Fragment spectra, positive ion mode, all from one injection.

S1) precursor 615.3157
146.058;4 = C7H9NNaO+
180.103;6 = C10H14NO2+
190.085;5 = C9H13NNaO2+
202.084;42 = C10H13NNaO2+
203.088;5
281.163;5 = C16H22N2NaO+
303.171;4 = C17H23N2O3+
313.153;100 = C16H22N2NaO3+
314.155;16
325.152;40
326.155;10
367.164;4 = C19H24N2NaO4+
490.234;10 = C28H32N3O5+
615.314;28 = C33H44N4NaO6+ precursor
Annotation: [M+Na]+ of C33H44N4O6, probably Urobilinogen, CCC1=C(C)C(Cc2[nH]c(Cc3[nH]c(CC4NC(=O)C(C)=C4CC)c(C)c3CCC(=O)O)c(CCC(=O)O)c2C)NC1=O. Class: Tetrapyrroles and derivatives. Confidence 0.72. Eluted at 5.7 min.
Ranked candidates for C33H44N4O6 [M+Na]+: Urobilinogen, CCC1=C(C)C(Cc2[nH]c(Cc3[nH]c(CC4NC(=O)C(C)=C4CC)c(C)c3CCC(=O)O)c(CCC(=O)O)c2C)NC1=O: 72%; CCC1=C(C)C(Cc2[nH]c(Cc3[nH]c(CC4NC(=O)C(CC)=C4C)c(C)c3CCC(=O)O)c(CCC(=O)O)c2C)NC1=O: 8%; other: 20%

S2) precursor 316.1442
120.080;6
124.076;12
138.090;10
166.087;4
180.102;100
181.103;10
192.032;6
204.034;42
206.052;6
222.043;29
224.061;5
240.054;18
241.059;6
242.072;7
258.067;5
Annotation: Likely calcium adduct ion: CaC13H26NO5+. Confidence 0.51. Eluted at 5.7 min.

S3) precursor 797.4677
141.018;48 = C6H5O4+
145.050;13 = C6H9O4+
159.029;16 = C6H7O5+
163.059;22
163.150;10
175.149;7 = C13H19+
177.039;9 = C6H9O6+
177.163;15 = C13H21+
189.163;13 = C14H21+
191.181;11
193.158;10 = C13H21O+
201.164;8 = C15H21+
203.180;25 = C15H23+
207.174;10 = C14H23O+
215.181;8
217.194;16
219.175;15 = C15H23O+
221.191;14
233.190;15 = C16H25O+
247.206;15 = C17H27O+
365.320;10 = C27H41+
383.331;11 = C27H43O+
405.351;19 = C30H45+
423.362;100 = C30H47O+
424.363;24
441.373;90 = C30H49O2+
442.376;30
599.393;11
Annotation: Tentatively Soyasaponin III, CC1(C)CC(O)C2(C)CCC3(C)C(=CCC4C5(C)CCC(OC6OC(C(=O)O)C(O)C(O)C6OC6OC(CO)C(O)C(O)C6O)C(C)(CO)C5CCC43C)C2C1 or a related isomer (C42H68O14, [M+H]+). Class: Prenol lipids. Confidence 0.69. Eluted at 5.8 min.
Ranked candidates for C42H68O14 [M+H]+: Soyasaponin III, CC1(C)CC(O)C2(C)CCC3(C)C(=CCC4C5(C)CCC(OC6OC(C(=O)O)C(O)C(O)C6OC6OC(CO)C(O)C(O)C6O)C(C)(CO)C5CCC43C)C2C1: 69%; CC1(C)CC2C3=CCC4C5(C)CCC(OC6OC(C(=O)O)C(O)C(O)C6OC6OC(CO)C(O)C(O)C6O)C(C)(CO)C5CCC4(C)C3(C)CCC2(C)CC1O: 7%; other: 24%

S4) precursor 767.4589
141.019;35 = C6H5O4+
147.117;8 = C11H15+
149.133;8 = C11H17+
159.029;17 = C6H7O5+
163.150;10
175.148;11 = C13H19+
177.040;9 = C6H9O6+
177.164;14 = C13H21+
189.163;14 = C14H21+
191.181;13
201.162;9
203.180;28 = C15H23+
204.186;10
207.175;11 = C14H23O+
215.179;12 = C16H23+
217.196;14 = C16H25+
219.175;15 = C15H23O+
221.190;17 = C15H25O+
233.192;14
247.205;16
261.223;8
329.284;7 = C23H37O+
405.353;12
423.363;100 = C30H47O+
424.369;32
441.372;72 = C30H49O2+
442.375;29
599.395;9 = C36H55O7+
Annotation: Likely Soyasaponin IV, CC1(C)CC(O)C2(C)CCC3(C)C(=CCC4C5(C)CCC(OC6OC(C(=O)O)C(O)C(O)C6OC6OCC(O)C(O)C6O)C(C)(CO)C5CCC43C)C2C1 or a close isomer (C41H66O13, [M+H]+). Confidence 0.84. Eluted at 5.8 min.
Ranked candidates for C41H66O13 [M+H]+: Soyasaponin IV, CC1(C)CC(O)C2(C)CCC3(C)C(=CCC4C5(C)CCC(OC6OC(C(=O)O)C(O)C(O)C6OC6OCC(O)C(O)C6O)C(C)(CO)C5CCC43C)C2C1: 31%; CC1(C)CC(O)C2(C)CCC3(C)C(=CCC4C5(C)CCC(OC6OC(C(=O)O)C(O)C(O)C6OC6OC(CO)C(O)C6O)C(C)(CO)C5CCC43C)C2C1: 5%; other: 64%

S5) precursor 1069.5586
127.040;10 = C6H7O3+
129.054;6 = C6H9O3+
141.018;6 = C6H5O4+
145.050;30 = C6H9O4+
147.065;7 = C6H11O4+
189.163;5
201.163;6 = C15H21+
203.179;6 = C15H23+
217.196;11 = C16H25+
365.321;5 = C27H41+
405.353;21 = C30H45+
406.354;8
423.363;100 = C30H47O+
424.366;33
425.369;5
441.374;5 = C30H49O2+
567.406;11
568.408;5
581.383;7
599.394;8 = C36H55O7+
Annotation: Likely Soyasaponin bg, CC1=C(O)C(=O)CC(OC2CC(C)(C)CC3C4=CCC5C6(C)CCC(OC7OC(C(=O)O)C(O)C(O)C7OC7OC(CO)C(O)C(O)C7OC7OC(C)C(O)C(O)C7O)C(C)(CO)C6CCC5(C)C4(C)CCC23C)O1 or a close isomer (C54H84O21, [M+H]+). Confidence 0.72. Eluted at 5.9 min.
Ranked candidates for C54H84O21 [M+H]+: Soyasaponin bg, CC1=C(O)C(=O)CC(OC2CC(C)(C)CC3C4=CCC5C6(C)CCC(OC7OC(C(=O)O)C(O)C(O)C7OC7OC(CO)C(O)C(O)C7OC7OC(C)C(O)C(O)C7O)C(C)(CO)C6CCC5(C)C4(C)CCC23C)O1: 72%; other: 28%

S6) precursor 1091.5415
304.227;2
357.275;4
507.134;20
508.128;2
699.433;3 = C37H63O12+
823.542;5
841.549;3 = C49H77O11+
842.509;2
963.485;2
1091.536;100 = C54H84NaO21+ precursor
Annotation: Tentatively Soyasaponin bg, CC1=C(O)C(=O)CC(OC2CC(C)(C)CC3C4=CCC5C6(C)CCC(OC7OC(C(=O)O)C(O)C(O)C7OC7OC(CO)C(O)C(O)C7OC7OC(C)C(O)C(O)C7O)C(C)(CO)C6CCC5(C)C4(C)CCC23C)O1 or a related isomer (C54H84O21, [M+Na]+). Confidence 0.53. Eluted at 5.9 min.
Ranked candidates for C54H84O21 [M+Na]+: Soyasaponin bg, CC1=C(O)C(=O)CC(OC2CC(C)(C)CC3C4=CCC5C6(C)CCC(OC7OC(C(=O)O)C(O)C(O)C7OC7OC(CO)C(O)C(O)C7OC7OC(C)C(O)C(O)C7O)C(C)(CO)C6CCC5(C)C4(C)CCC23C)O1: 53%; other: 47%

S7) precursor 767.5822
261.186;4
339.269;20 = C24H35O+
355.267;4
357.280;100 = C24H37O2+
358.282;29
373.274;5 = C24H37O3+
375.290;8 = C24H39O3+
Annotation: Tentatively CC(CCC(=O)OC1CCC2(C)C(CCC3C2CC(O)C2(C)C(C(C)CCC(=O)O)CCC32)C1)C1CCC2C3CCC4CC(O)CCC4(C)C3CC(O)C12C or a related isomer (C48H78O7, [M+H]+). Class: Steroids and steroid derivatives. Confidence 0.52. Eluted at 6.0 min.
Ranked candidates for C48H78O7 [M+H]+: CC(CCC(=O)OC1CCC2(C)C(C1)CC(O)C1C2CCC2(C)C(C(C)CCC(=O)O)CCC12)C1CCC2C3C(O)CC4CC(O)CCC4(C)C3CCC12C: 12%; CC(CCC(=O)OC1CCC2(C)C(CCC3C2CC(O)C2(C)C(C(C)CCC(=O)O)CCC32)C1)C1CCC2C3CCC4CC(O)CCC4(C)C3CC(O)C12C: 8%; CC(CCC(=O)O)C1CCC2C3C(O)CC4CC(OC(=O)CCC(C)C5CCC6C7CCC8CC(O)CCC8(C)C7CC(O)C56C)CCC4(C)C3CCC12C: 3%; CC(CCC(=O)OC1CCC2(C)C(C1)CC(O)C1C2CCC2(C)C(C(C)CCC(=O)O)CCC12)C1CCC2C3CC(O)C4CC(O)CCC4(C)C3CCC12C: 3%; CC(CCC(=O)OC1CC2CC(O)CCC2(C)C2CCC3(C)C(C(C)CCC(=O)O)CCC3C12)C1CCC2C3C(O)CC4CC(O)CCC4(C)C3CCC12C: 3%; other: 71%

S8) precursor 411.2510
81.071;2
85.030;3
105.070;3 = C8H9+
107.085;3 = C8H11+
119.086;6 = C9H11+
133.098;3
144.099;2
145.101;3 = C11H13+
147.118;4
149.133;2 = C11H17+
157.100;2
159.115;2
161.130;4
171.118;2 = C13H15+
185.135;3
197.133;4 = C15H17+
199.145;3
211.148;3 = C16H19+
223.096;2
227.179;3 = C17H23+
237.165;2 = C18H21+
309.257;5 = C23H33+
310.257;4
337.250;2 = C22H34NaO+
355.267;5
395.296;7
411.250;100 = C24H36NaO4+ precursor
Annotation: Ion formula probably C24H36NaO4+. Confidence 0.80. Eluted at 6.1 min.

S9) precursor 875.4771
187.058;1 = C6H12NaO5+
203.179;1 = C15H23+
247.079;1 = C8H16NaO7+
437.193;4 = C24H30NaO6+
438.201;2 = C24H31NaO6+•
446.723;1
487.271;1
505.287;2 = C21H45O13+
872.976;2
873.482;2
875.477;100 = C45H72NaO15+ precursor
Annotation: Ion C45H72NaO15+, likely [M+Na]+ of C45H72O15; structure open. This ion alone may not settle the call. Confidence 0.87. Eluted at 6.1 min.

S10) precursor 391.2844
85.029;18 = C4H5O2+
107.086;15 = C8H11+
109.103;17
119.084;14
131.086;16 = C10H11+
133.101;15 = C10H13+
135.117;18 = C10H15+
145.102;76 = C11H13+
147.117;46 = C11H15+
149.131;26
157.102;14 = C12H13+
159.118;36 = C12H15+
161.133;22 = C12H17+
173.134;28
185.131;20
197.132;15 = C15H17+
199.149;50 = C15H19+
201.163;29 = C15H21+
213.165;41 = C16H21+
215.180;29 = C16H23+
227.180;15 = C17H23+
245.157;14
309.258;100 = C23H33+
310.261;23
325.254;19
337.253;19 = C24H33O+
355.264;84 = C24H35O2+
356.268;28
Annotation: Ion C24H39O4+, likely [M+H]+ of C24H38O4; structure open. Class: Steroids and steroid derivatives. Confidence 0.89. Eluted at 6.1 min.
Ranked candidates for C24H38O4 [M+H]+: Apocholic acid, CC(CCC(=O)O)C1CCC2=C3CCC4CC(O)CCC4(C)C3CC(O)C21C: 30%; CC(CCC(=O)O)C1CCC2C3CCC4CCCCC4(C)C3C(=O)C(O)C12C: 8%; 3beta-Hydroxy-11-oxo-5beta-cholan-24-oic Acid, CC(CCC(=O)O)C1CCC2C3CCC4CC(O)CCC4(C)C3C(=O)CC12C: 6%; 3a,7k-chenodeoxy-cholic-acid, CC(CCC(=O)O)C1CCC2C3C(=O)CC4CC(O)CCC4(C)C3CCC12C: 4%; other: 52%

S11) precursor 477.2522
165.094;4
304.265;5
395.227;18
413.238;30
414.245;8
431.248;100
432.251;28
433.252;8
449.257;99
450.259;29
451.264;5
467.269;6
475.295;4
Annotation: Precursor loses CO to 449.257, CH2O2 to 431.248. Eluted at 6.3 min.

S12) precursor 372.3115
95.086;23 = C7H11+
105.070;15 = C8H9+
107.086;26 = C8H11+
109.101;25 = C8H13+
119.086;22 = C9H11+
121.101;26 = C9H13+
133.101;31 = C10H13+
135.117;49 = C10H15+
147.117;41 = C11H15+
149.132;32 = C11H17+
159.117;12 = C12H15+
161.133;46 = C12H17+
163.149;16 = C12H19+
175.149;34 = C13H19+
187.148;18 = C14H19+
189.165;15 = C14H21+
195.139;14 = C12H19O2+
201.164;19 = C15H21+
215.180;36
229.195;12
243.211;12 = C18H27+
247.170;23
261.184;14
275.201;14
321.258;11
339.270;15
357.279;100
358.283;16
Annotation: The ion is C21H42NO4+. This scan alone may not settle the call. Confidence 0.94. Eluted at 6.3 min.

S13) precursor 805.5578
357.280;10 = C24H37O2+
413.267;100 = C24H38NaO4+
414.271;28
415.284;64 = C26H39O4+
416.287;12
433.295;7 = C26H41O5+
Annotation: Tentatively CC(CCC(=O)O)C1CCC2C3C(O)CC4CC(OC(=O)CCC(C)C5CCC6C7C(O)CC8CC(O)CCC8(C)C7CC(O)C56C)CCC4(C)C3CCC12C or a related isomer (C48H78O8, [M+Na]+). This ion alone may not settle the call. Confidence 0.50. Eluted at 6.4 min.

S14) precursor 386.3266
85.029;100 = C4H5O2+
86.032;8
95.086;5 = C7H11+
109.101;6 = C8H13+
144.104;7
145.100;7 = C11H13+
147.115;5
151.149;5 = C11H19+
185.137;7
327.254;20 = C19H35O4+
328.259;6
386.327;62 = C22H44NO4+ precursor
Annotation: Ion formula probably C22H44NO4+. This scan alone may not settle the call. Confidence 0.78. Eluted at 6.5 min.

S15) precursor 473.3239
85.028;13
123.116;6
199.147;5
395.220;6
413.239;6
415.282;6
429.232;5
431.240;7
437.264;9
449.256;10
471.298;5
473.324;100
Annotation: The ion is C27H46NaO5+. This scan alone may not settle the call. Eluted at 6.5 min.

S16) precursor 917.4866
109.029;1 = C6H5O2+
110.033;1
127.037;1 = C4H8NaO3+
169.049;1 = C8H9O4+
170.051;1
229.075;1
289.097;1
467.227;1
467.731;1
914.965;1
915.476;1
917.488;100 = C47H74NaO16+ precursor
Annotation: Ion formula probably C47H74NaO16+. This scan alone may not settle the call. Confidence 0.74. Eluted at 6.5 min.

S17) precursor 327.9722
114.994;8 = C5H4ClO+
116.008;3 = C2H5ClF2N+
116.991;9
128.995;4
131.084;3
140.997;5
142.005;34 = C6H5ClNO+
144.002;8
145.010;3
160.978;5
176.972;3 = C7HClF3+
178.974;3
264.986;28 = C8H4ClF6O+
266.979;9
291.996;49 = C9H5ClF6NO+
293.005;20
293.993;19
295.001;3
327.972;100 = C9H6Cl2F6NO+ precursor
Annotation: Ion C9H6Cl2F6NO+, likely [M+H]+ of C9H5Cl2F6NO; structure open. Confidence 0.89. Eluted at 6.7 min.
Ranked candidates for C9H5Cl2F6NO [M+H]+: 2,5-dichloro-4-(1,1,2,3,3,3-hexafluoropropoxy)aniline, Nc1cc(Cl)c(OC(F)(F)C(F)C(F)(F)F)cc1Cl: 48%; Nc1c(Cl)cc(OC(F)(F)C(F)C(F)(F)F)cc1Cl (in silico): 3%; other: 49%

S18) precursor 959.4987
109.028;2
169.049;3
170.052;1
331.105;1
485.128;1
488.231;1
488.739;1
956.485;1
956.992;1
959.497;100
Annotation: The ion is C49H76NaO17+. This ion alone may not settle the call. Eluted at 6.9 min.

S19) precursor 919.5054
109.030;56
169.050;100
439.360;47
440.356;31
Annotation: The ion is C49H75O16+. This scan alone may not settle the call. Eluted at 6.9 min.

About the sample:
Source: Acinonyx jubatus
Acquired on: maXis
Preparation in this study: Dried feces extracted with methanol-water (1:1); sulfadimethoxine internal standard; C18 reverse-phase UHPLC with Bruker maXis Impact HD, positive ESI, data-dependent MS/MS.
Sample metadata: material: feces; health: unhealthy; method: C18 positive ESI maXis; treatment: diet change to new meat diet; time: Pre-transition
Data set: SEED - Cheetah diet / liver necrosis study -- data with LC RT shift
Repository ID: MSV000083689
